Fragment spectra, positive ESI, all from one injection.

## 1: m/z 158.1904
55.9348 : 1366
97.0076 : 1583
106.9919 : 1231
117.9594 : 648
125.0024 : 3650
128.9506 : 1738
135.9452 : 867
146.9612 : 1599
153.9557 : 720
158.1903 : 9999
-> Best ion formula, uncertain: C10H24N+. The call may need more than this one scan. Some main peaks are unassigned, so the spectrum may be mixed. Observed at 2.1 min.

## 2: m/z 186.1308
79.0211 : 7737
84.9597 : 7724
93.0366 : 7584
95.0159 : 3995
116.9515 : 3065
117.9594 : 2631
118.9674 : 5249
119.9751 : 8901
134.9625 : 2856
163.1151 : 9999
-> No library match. Formula: undetermined. Observed at 2.2 min.

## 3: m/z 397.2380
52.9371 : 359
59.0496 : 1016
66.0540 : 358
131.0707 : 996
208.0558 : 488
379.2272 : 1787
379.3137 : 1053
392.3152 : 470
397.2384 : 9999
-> Fragment formulas: 379.2272 C25H31O3+, 59.0496 C3H7O+. Best ion formula, uncertain: C25H33O4+. (p = 0.52). Observed at 2.2 min.

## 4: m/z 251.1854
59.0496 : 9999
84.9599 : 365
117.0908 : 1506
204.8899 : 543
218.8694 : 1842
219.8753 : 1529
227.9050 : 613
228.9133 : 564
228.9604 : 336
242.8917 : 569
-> Fragment formulas: 117.0908 C6H13O2+, 59.0496 C3H7O+. [M+H]+ of C12H26O5; best candidate, uncertain: Tetrapropylene glycol, CC(O)COC(C)COC(C)COC(C)CO. Class: Organooxygen compounds. (p = 0.59). Observed at 2.0 min.
Candidates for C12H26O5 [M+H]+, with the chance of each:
Tetrapropylene glycol, CC(O)COC(C)COC(C)COC(C)CO (59%)
CC(O)COC(C)COCC(C)OCC(C)O (4%)
not listed (37%)

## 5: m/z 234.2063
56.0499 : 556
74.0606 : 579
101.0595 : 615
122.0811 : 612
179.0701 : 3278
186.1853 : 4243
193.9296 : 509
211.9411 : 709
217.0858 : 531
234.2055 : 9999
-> Fragment formulas: 186.1853 C11H24NO+, 122.0811 C4H12NO3+, 101.0595 C5H9O2+, 74.0606 C3H8NO+. Best ion formula, uncertain: C12H28NO3+. (p = 0.72). Observed at 2.1 min.

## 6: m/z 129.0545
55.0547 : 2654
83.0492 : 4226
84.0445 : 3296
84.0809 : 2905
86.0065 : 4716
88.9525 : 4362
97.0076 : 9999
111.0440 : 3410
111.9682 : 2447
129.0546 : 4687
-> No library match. Formula: undetermined. Mass differences fit H2O to 111.0440, CH2O2 to 83.0492, C2H2O3 to 55.0547. Fragments with one fitting formula: 111.0440 C6H7O2+, 84.0445 C4H6NO+, 83.0492 C5H7O+. Observed at 1.4 min.

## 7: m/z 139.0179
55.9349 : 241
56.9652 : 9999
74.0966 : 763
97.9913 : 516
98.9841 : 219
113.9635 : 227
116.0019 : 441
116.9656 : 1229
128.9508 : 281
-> Reads as inorganic or metal-containing ion. (p = 0.80). Observed at 2.0 min.

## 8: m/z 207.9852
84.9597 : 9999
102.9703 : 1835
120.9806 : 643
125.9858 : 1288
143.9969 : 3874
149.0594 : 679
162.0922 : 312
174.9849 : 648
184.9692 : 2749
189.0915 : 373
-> Reads as inorganic or metal-containing ion. (p = 0.80). Observed at 1.7 min.

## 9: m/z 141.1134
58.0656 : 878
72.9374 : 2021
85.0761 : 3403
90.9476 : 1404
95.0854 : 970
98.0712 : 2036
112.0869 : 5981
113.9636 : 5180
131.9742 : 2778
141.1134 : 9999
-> Tentatively 1,3,5,7-tetrazatricyclo[5.1.1.13,5]decane, C1N2CN1CN1CN(C1)C2 or a related isomer (C6H12N4, [M+H]+). (p = 0.51). Observed at 1.9 min.
Candidates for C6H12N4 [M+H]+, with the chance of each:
Methenamine, C1N2CN3CN1CN(C2)C3 (30%)
1,3,5,7-tetrazatricyclo[5.1.1.13,5]decane, C1N2CN1CN1CN(C1)C2 (8%)
not listed (62%)

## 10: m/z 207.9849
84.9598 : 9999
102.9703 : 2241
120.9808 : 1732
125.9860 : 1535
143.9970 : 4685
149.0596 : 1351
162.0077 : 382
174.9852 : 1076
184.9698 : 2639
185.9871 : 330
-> Reads as inorganic or metal-containing ion. (p = 0.80). Observed at 1.2 min.

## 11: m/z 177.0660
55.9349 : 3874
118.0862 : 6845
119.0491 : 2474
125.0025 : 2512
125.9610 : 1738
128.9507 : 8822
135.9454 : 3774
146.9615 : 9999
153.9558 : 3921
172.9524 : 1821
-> Best ion formula, uncertain: C9H9N2O2+. The call may need more than this one scan. Some main peaks are unassigned, so the spectrum may be mixed. Observed at 0.1 min.

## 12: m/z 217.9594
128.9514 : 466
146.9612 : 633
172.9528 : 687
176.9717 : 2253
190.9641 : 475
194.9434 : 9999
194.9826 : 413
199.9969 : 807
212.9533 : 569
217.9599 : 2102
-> Reads as inorganic or metal-containing ion. (p = 0.80). Observed at 0.2 min.

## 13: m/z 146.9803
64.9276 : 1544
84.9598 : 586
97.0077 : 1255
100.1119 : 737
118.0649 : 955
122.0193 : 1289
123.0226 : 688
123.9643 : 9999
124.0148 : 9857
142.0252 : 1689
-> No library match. Formula: undetermined. Observed at 2.0 min.

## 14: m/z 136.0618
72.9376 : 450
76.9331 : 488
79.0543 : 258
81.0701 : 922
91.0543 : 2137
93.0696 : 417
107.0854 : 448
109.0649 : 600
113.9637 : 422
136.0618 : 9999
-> Best ion formula, uncertain: C5H6N5+. The call may need more than this one scan. Observed at 0.1 min.

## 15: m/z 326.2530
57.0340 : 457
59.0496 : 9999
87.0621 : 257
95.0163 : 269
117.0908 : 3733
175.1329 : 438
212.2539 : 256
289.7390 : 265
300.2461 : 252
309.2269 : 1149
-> Assigned ions: 309.2269 C15H33O6+, 117.0908 C6H13O2+, 59.0496 C3H7O+, 57.0340 C3H5O+. Likely PPG (5), CC(O)COC(C)COC(C)COC(C)COC(C)CO or a close isomer (C15H32O6, [M+NH4]+). (p = 0.89). Observed at 2.1 min.
Candidates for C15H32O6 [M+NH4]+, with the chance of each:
PPG (5), CC(O)COC(C)COC(C)COC(C)COC(C)CO (35%)
OCCCOCCCOCCCOCCCOCCCO (9%)
CC(O)COCC(C)OC(C)COCC(C)OC(C)CO (3%)
not listed (53%)

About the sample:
Acquired on: Q Exactive
Method: C18 RP-UHPLC Q Exactive positive
Run type: blank
Data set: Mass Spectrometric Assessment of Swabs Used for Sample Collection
